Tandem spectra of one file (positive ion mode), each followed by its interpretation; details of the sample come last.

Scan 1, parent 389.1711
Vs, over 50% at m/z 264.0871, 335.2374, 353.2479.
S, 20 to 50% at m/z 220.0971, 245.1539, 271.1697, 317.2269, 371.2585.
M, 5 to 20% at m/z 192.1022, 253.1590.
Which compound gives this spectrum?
Tentative composition C20H25N2O6+. This scan alone may not settle the call. Much of the strong signal is not assigned to this ion. Observed at 797 s.

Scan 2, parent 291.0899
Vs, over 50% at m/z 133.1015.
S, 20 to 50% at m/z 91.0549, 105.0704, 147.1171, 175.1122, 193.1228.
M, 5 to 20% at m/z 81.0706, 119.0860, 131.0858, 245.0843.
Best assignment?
C12H19O6S+; most likely C12H18O6S as [M+H]+. No structure assigned. Observed at 770 s.
Peaks: 81.0706: C6H9+ | 91.0549: C7H7+ | 105.0704: C8H9+ | 119.0860: C9H11+ | 131.0858: C10H11+ | 133.1015: C10H13+ | 147.1171: C11H15+ | 193.1228: C12H17O2+ | 245.0843: C11H17O4S+

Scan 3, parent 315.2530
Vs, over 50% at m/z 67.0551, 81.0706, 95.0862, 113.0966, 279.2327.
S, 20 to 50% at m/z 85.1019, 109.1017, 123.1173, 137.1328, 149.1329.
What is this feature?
C18H35O4+; most likely C18H34O4 as [M+H]+. No structure assigned. Likely class: Fatty Acyls. Observed at 799 s.
Peaks: 67.0551: C5H7+ | 81.0706: C6H9+ | 85.1019: C6H13+ | 95.0862: C7H11+ | 109.1017: C8H13+ | 113.0966: C7H13O+ | 123.1173: C9H15+ | 137.1328: C10H17+ | 149.1329: C11H17+ | 279.2327: C18H31O2+

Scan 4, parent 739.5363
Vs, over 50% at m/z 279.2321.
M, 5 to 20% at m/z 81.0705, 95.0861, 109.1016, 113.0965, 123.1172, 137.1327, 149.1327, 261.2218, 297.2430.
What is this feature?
Formula candidates: C42H75O10+ 0.47. By mass alone: 149.1327 C11H17+, 137.1327 C10H17+, 123.1172 C9H15+, 109.1016 C8H13+, 95.0861 C7H11+, 81.0705 C6H9+. Observed at 798 s.

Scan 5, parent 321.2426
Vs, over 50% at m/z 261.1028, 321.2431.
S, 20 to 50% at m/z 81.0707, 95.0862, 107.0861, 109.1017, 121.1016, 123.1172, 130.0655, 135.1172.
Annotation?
Composition C20H33O3+; not identified further. Observed at 770 s.
Peaks: 81.0707: C6H9+ | 95.0862: C7H11+ | 107.0861: C8H11+ | 109.1017: C8H13+ | 121.1016: C9H13+ | 123.1172: C9H15+ | 135.1172: C10H15+ | 321.2431: C20H33O3+ precursor

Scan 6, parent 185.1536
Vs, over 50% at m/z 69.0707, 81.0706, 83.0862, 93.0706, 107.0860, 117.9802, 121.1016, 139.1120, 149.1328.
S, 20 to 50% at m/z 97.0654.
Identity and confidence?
Tentatively delta-Undecalactone, CCCCCCC1CCCC(=O)O1 or a related isomer (C11H20O2, [M+H]+). Observed at 766 s.
Ranked candidates for C11H20O2 [M+H]+: delta-Undecalactone, CCCCCCC1CCCC(=O)O1: 0.25 | CCCCCCC1(C)CCC(=O)O1: 0.04 | not listed: 0.71
Peaks: 69.0707: C5H9+ | 81.0706: C6H9+ | 83.0862: C6H11+ | 93.0706: C7H9+ | 97.0654: C6H9O+ | 107.0860: C8H11+ | 121.1016: C9H13+ | 139.1120: C9H15O+ | 149.1328: C11H17+

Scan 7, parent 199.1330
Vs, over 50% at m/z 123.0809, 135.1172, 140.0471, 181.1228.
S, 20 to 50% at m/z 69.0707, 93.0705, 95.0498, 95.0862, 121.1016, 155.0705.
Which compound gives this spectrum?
C11H19O3+; most likely C11H18O3 as [M+H]+. No structure assigned. Observed at 794 s.
Peaks: 69.0707: C5H9+ | 93.0705: C7H9+ | 95.0498: C6H7O+ | 95.0862: C7H11+ | 121.1016: C9H13+ | 123.0809: C8H11O+ | 135.1172: C10H15+ | 155.0705: C8H11O3+ | 181.1228: C11H17O2+

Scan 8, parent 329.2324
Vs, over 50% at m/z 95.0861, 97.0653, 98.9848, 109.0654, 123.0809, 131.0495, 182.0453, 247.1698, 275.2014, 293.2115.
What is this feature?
Tentatively the lipid FA 18:2;O3 (C18H32O5, [M+H]+). Observed at 780 s.
Peaks: 95.0861: C7H11+ | 97.0653: C6H9O+ | 109.0654: C7H9O+ | 123.0809: C8H11O+ | 131.0495: C9H7O+ | 247.1698: C16H23O2+ | 275.2014: C18H27O2+ | 293.2115: C18H29O3+

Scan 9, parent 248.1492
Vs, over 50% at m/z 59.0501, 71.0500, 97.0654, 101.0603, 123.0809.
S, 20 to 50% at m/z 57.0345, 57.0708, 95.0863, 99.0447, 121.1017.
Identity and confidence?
C11H22NO5+; most likely C11H18O5 as [M+NH4]+. No structure assigned. Observed at 798 s.
Peaks: 57.0345: C3H5O+ | 57.0708: C4H9+ | 59.0501: C3H7O+ | 71.0500: C4H7O+ | 95.0863: C7H11+ | 97.0654: C6H9O+ | 99.0447: C5H7O2+ | 101.0603: C5H9O2+ | 121.1017: C9H13+ | 123.0809: C8H11O+

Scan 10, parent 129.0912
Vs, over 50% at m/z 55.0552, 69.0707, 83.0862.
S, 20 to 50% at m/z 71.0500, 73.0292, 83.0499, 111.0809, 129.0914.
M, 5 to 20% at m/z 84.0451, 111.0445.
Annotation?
C7H13O2+; most likely C7H12O2 as [M+H]+. No structure assigned. Observed at 794 s.
Peaks: 55.0552: C4H7+ | 69.0707: C5H9+ | 71.0500: C4H7O+ | 73.0292: C3H5O2+ | 83.0499: C5H7O+ | 83.0862: C6H11+ | 111.0809: C7H11O+ | 129.0914: C7H13O2+ precursor

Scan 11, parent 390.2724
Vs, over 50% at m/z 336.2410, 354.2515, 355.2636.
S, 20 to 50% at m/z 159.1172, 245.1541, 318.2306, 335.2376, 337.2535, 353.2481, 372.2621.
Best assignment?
Tentative composition C24H37O4+. What was isolated is the M+1 isotope of that ion. Observed at 797 s.

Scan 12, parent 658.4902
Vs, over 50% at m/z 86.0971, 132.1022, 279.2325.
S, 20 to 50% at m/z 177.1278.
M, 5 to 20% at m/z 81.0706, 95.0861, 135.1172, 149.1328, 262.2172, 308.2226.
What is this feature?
Tentative composition C36H68NO9+. Observed at 801 s.
Peaks: 81.0706: C6H9+ | 86.0971: C5H12N+ | 95.0861: C7H11+ | 132.1022: C6H14NO2+ | 135.1172: C10H15+ | 149.1328: C11H17+ | 177.1278: C12H17O+ | 262.2172: C17H28NO+ | 279.2325: C18H31O2+ | 308.2226: C18H30NO3+

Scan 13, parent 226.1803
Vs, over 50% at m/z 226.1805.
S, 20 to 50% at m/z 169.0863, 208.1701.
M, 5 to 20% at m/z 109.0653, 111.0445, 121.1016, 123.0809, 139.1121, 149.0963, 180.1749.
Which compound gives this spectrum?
Composition C13H24NO2+; not identified further. Observed at 794 s.
Peaks: 109.0653: C7H9O+ | 111.0445: C6H7O2+ | 121.1016: C9H13+ | 123.0809: C8H11O+ | 139.1121: C9H15O+ | 149.0963: C10H13O+ | 180.1749: C12H22N+ | 208.1701: C13H22NO+ | 226.1805: C13H24NO2+ precursor

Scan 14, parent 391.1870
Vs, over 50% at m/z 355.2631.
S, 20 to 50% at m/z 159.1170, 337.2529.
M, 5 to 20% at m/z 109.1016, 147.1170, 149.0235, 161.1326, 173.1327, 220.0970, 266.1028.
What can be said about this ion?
By mass alone: 173.1327 C13H17+, 161.1326 C12H17+, 159.1170 C12H15+, 147.1170 C11H15+, 109.1016 C8H13+. Observed at 792 s.

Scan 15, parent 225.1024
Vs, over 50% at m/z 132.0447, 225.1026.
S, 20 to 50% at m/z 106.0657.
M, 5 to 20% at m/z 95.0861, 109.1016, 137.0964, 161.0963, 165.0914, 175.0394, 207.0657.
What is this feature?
Tentative composition C14H13N2O+. Observed at 770 s.
Peaks: 106.0657: C7H8N+ | 132.0447: C8H6NO+ | 225.1026: C14H13N2O+ precursor

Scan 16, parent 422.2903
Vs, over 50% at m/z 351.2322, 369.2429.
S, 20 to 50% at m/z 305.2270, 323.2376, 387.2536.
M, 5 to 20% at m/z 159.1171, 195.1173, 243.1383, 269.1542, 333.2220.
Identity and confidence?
Tentatively 3a-7,12-diketo-cholanic-acid, CC(CCC(=O)O)C1CCC2C3C(=O)CC4CC(O)CCC4(C)C3CC(=O)C12C or a related isomer (C24H36O5, [M+NH4]+). Likely class: Steroids and steroid derivatives. Observed at 772 s.
Ranked candidates for C24H36O5 [M+NH4]+: 3a-7,12-diketo-cholanic-acid, CC(CCC(=O)O)C1CCC2C3C(=O)CC4CC(O)CCC4(C)C3CC(=O)C12C: 0.23 | not listed: 0.77
Peaks: 159.1171: C12H15+ | 195.1173: C15H15+ | 305.2270: C23H29+ | 323.2376: C23H31O+ | 333.2220: C24H29O+ | 351.2322: C24H31O2+ | 369.2429: C24H33O3+ | 387.2536: C24H35O4+

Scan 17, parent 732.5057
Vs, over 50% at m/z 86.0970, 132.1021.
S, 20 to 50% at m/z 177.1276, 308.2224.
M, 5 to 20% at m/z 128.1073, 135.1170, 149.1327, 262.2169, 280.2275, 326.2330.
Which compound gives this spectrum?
Formula candidates: C42H70NO9+ 0.55. Top candidate: [M+H]+ of C42H69NO9. If C42H70NO9+: assigned ions: 326.2330 C18H32NO4+, 308.2224 C18H30NO3+, 280.2275 C17H30NO2+, 262.2169 C17H28NO+, 177.1276 C12H17O+, 149.1327 C11H17+, 135.1170 C10H15+, 132.1021 C6H14NO2+, 128.1073 C7H14NO+, 86.0970 C5H12N+. Observed at 799 s.

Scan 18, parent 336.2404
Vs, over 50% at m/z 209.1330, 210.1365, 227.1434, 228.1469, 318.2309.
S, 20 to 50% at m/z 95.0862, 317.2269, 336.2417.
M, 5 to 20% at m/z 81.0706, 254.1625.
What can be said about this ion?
Losses from the precursor: H2O to 318.2309. By mass alone: 95.0862 C7H11+, 81.0706 C6H9+. Observed at 800 s.

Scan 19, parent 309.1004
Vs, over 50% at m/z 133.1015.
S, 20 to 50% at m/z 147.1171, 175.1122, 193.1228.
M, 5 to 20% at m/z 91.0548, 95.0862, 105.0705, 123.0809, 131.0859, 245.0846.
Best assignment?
Tentative composition C12H21O7S+. Observed at 770 s.
Peaks: 91.0548: C7H7+ | 95.0862: C7H11+ | 105.0705: C8H9+ | 123.0809: C8H11O+ | 131.0859: C10H11+ | 133.1015: C10H13+ | 147.1171: C11H15+ | 245.0846: C11H17O4S+

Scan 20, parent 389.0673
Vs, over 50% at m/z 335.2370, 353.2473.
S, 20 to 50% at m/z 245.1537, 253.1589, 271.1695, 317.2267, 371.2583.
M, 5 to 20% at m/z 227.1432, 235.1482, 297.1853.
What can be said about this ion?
Unassigned. Observed at 801 s.

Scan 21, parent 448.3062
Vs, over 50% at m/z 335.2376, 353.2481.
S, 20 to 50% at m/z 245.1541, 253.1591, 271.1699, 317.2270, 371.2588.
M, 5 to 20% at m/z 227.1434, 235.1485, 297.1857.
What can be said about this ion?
Tentative composition C26H42NO5+. Likely class: Steroids and steroid derivatives. Observed at 799 s.
Peaks: 227.1434: C16H19O+ | 235.1485: C18H19+ | 245.1541: C16H21O2+ | 271.1699: C18H23O2+ | 317.2270: C24H29+ | 335.2376: C24H31O+ | 353.2481: C24H33O2+ | 371.2588: C24H35O3+

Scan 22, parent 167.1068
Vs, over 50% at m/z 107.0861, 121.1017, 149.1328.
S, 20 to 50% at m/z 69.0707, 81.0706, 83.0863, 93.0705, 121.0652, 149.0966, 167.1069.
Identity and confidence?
Composition C10H15O2+; not identified further. Observed at 775 s.
Peaks: 69.0707: C5H9+ | 81.0706: C6H9+ | 83.0863: C6H11+ | 93.0705: C7H9+ | 107.0861: C8H11+ | 121.0652: C8H9O+ | 121.1017: C9H13+ | 149.0966: C10H13O+ | 167.1069: C10H15O2+ precursor

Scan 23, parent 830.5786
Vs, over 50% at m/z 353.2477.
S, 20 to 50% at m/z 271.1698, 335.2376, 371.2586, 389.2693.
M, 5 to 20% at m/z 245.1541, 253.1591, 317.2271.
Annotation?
Tentatively CC(CCC(=O)O)C1CCC2C3C(=O)C(O)C4CC(O)CCC4(C)C3CCC12C or a related isomer (C24H38O5, [2M+NH4]+). Likely class: Steroids and steroid derivatives. This ion alone may not settle the call. Observed at 798 s.
Peaks: 245.1541: C16H21O2+ | 253.1591: C18H21O+ | 271.1698: C18H23O2+ | 317.2271: C24H29+ | 335.2376: C24H31O+ | 353.2477: C24H33O2+ | 371.2586: C24H35O3+ | 389.2693: C24H37O4+

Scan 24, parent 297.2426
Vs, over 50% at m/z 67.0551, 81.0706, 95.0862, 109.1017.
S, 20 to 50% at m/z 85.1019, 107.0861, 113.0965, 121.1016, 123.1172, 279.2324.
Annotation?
Tentatively the lipid FA 18:1;O2 (C18H34O4, [M+H-H2O]+). Observed at 787 s.
Peaks: 67.0551: C5H7+ | 81.0706: C6H9+ | 85.1019: C6H13+ | 95.0862: C7H11+ | 107.0861: C8H11+ | 109.1017: C8H13+ | 113.0965: C7H13O+ | 121.1016: C9H13+ | 123.1172: C9H15+ | 279.2324: C18H31O2+

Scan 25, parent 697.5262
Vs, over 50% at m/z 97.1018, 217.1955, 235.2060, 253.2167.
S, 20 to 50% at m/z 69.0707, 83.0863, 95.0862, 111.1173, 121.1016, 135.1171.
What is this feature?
Formula candidates: C40H73O9+ 0.70. Top candidate: [M+H]+ of C40H72O9. If C40H73O9+: peaks explained: 253.2167 C16H29O2+, 235.2060 C16H27O+, 217.1955 C16H25+, 135.1171 C10H15+, 121.1016 C9H13+, 111.1173 C8H15+, 97.1018 C7H13+, 95.0862 C7H11+, 83.0863 C6H11+, 69.0707 C5H9+. Observed at 795 s.

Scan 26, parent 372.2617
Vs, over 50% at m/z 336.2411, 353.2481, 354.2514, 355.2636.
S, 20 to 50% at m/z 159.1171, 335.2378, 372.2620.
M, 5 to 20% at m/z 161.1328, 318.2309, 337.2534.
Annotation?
Tentative composition C24H35O3+. What was isolated is the M+1 isotope of that ion. Observed at 798 s.

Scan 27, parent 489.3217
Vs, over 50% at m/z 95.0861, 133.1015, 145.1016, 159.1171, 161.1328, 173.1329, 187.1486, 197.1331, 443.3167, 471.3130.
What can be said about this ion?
Tentatively CC1(C)CCC2(C(=O)O)CCC3=C(CCC4C3(C)CCC3C4(C)CC(O)C(O)C3(C)C(=O)O)C2C1 or a related isomer (C29H44O6, [M+H]+). Observed at 771 s.
Ranked candidates for C29H44O6 [M+H]+: CC1(C)CCC2(C(=O)O)CCC3=C(CCC4C3(C)CCC3C4(C)CC(O)C(O)C3(C)C(=O)O)C2C1: 0.36 | not listed: 0.64
Peaks: 95.0861: C7H11+ | 133.1015: C10H13+ | 145.1016: C11H13+ | 159.1171: C12H15+ | 161.1328: C12H17+ | 173.1329: C13H17+ | 187.1486: C14H19+ | 197.1331: C15H17+ | 443.3167: C28H43O4+ | 471.3130: C29H43O5+

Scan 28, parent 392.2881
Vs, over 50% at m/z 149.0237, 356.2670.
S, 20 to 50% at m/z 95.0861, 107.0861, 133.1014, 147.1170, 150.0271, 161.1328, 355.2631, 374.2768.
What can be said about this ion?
Losses from the precursor: 2 H2O to 356.2670. By mass alone: 161.1328 C12H17+, 147.1170 C11H15+, 133.1014 C10H13+, 107.0861 C8H11+, 95.0861 C7H11+. Observed at 768 s.

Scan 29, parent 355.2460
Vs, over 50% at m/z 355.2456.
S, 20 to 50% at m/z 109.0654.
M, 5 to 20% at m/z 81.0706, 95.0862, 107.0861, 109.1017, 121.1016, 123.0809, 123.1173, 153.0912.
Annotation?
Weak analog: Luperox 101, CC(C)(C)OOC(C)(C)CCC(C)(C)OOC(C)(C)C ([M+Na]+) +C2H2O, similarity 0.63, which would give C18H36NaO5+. By mass alone: 123.1173 C9H15+, 121.1016 C9H13+, 109.1017 C8H13+, 107.0861 C8H11+, 95.0862 C7H11+, 81.0706 C6H9+. Observed at 767 s.

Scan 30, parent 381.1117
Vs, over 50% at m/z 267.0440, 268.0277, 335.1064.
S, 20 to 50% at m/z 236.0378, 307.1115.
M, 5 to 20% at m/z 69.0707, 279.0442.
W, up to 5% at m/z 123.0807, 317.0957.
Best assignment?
C17H21N2O6S+; most likely C17H20N2O6S as [M+H]+. No structure assigned. Likely class: Carboxylic acids and derivatives. Observed at 767 s.
Peaks: 69.0707: C5H9+ | 123.0807: C8H11O+ | 236.0378: C11H10NO3S+ | 267.0440: C11H11N2O4S+ | 268.0277: C11H10NO5S+ | 279.0442: C12H11N2O4S+ | 307.1115: C15H19N2O3S+ | 317.0957: C16H17N2O3S+ | 335.1064: C16H19N2O4S+

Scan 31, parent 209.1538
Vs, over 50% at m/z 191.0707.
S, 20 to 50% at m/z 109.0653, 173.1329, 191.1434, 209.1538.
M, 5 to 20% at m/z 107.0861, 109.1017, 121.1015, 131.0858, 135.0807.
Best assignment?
Composition C13H21O2+; not identified further. Observed at 792 s.
Peaks: 107.0861: C8H11+ | 109.0653: C7H9O+ | 109.1017: C8H13+ | 121.1015: C9H13+ | 131.0858: C10H11+ | 135.0807: C9H11O+ | 173.1329: C13H17+ | 191.1434: C13H19O+ | 209.1538: C13H21O2+ precursor

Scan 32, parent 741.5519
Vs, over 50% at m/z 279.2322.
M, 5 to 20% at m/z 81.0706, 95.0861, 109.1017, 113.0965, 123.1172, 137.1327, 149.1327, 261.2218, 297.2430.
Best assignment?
Tentative composition C42H77O10+. Observed at 796 s.
Peaks: 81.0706: C6H9+ | 95.0861: C7H11+ | 109.1017: C8H13+ | 113.0965: C7H13O+ | 123.1172: C9H15+ | 137.1327: C10H17+ | 149.1327: C11H17+ | 261.2218: C18H29O+ | 279.2322: C18H31O2+ | 297.2430: C18H33O3+

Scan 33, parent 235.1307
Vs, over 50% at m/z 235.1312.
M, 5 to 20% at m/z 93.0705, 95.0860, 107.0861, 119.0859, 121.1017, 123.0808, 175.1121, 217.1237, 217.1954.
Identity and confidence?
C12H20NaO3+; most likely C12H20O3 as [M+Na]+. No structure assigned. This ion alone may not settle the call. Observed at 781 s.
Peaks: 93.0705: C7H9+ | 95.0860: C7H11+ | 107.0861: C8H11+ | 119.0859: C9H11+ | 121.1017: C9H13+ | 123.0808: C8H11O+ | 175.1121: C12H15O+ | 235.1312: C12H20NaO3+ precursor

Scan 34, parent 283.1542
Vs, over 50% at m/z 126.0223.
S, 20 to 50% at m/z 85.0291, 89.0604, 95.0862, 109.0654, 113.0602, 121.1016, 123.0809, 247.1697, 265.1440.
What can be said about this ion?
C15H23O5+; most likely C15H22O5 as [M+H]+. No structure assigned. Observed at 775 s.
Ranked candidates for C15H22O5 [M+H]+: CC1CCC23OOC(C)(O2)C2OC3(C1)C(C)C(=O)C2C: 0.06 | artemisinin, CC1CCC2C(C)C(=O)OC3OC4(C)CCC1C32OO4: 0.05 | CC1CCC2CC(=O)OC3(C)OC4(C)CCC1C23OO4: 0.05 | CC(C=CC1(O)C2(C)COC1(C)CC(O)C2)=CC(=O)O: 0.04 | CC1CCC2C(C)C(=O)OC23C2OOC(C)(CCC13)O2: 0.03 | not listed: 0.77
Peaks: 85.0291: C4H5O2+ | 89.0604: C4H9O2+ | 95.0862: C7H11+ | 109.0654: C7H9O+ | 113.0602: C6H9O2+ | 121.1016: C9H13+ | 123.0809: C8H11O+ | 265.1440: C15H21O4+

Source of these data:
Species: Mus musculus
Mass spectrometer: Q-Exactive
Study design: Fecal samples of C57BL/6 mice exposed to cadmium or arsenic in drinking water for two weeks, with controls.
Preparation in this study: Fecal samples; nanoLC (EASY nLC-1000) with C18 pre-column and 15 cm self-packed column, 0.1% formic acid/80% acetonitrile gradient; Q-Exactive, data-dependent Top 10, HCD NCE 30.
Sample: medium: drinking water; time: 2 weeks exposure; method: nanoLC Q-Exactive positive DDA; strain: C57BL/6; material: feces
Project: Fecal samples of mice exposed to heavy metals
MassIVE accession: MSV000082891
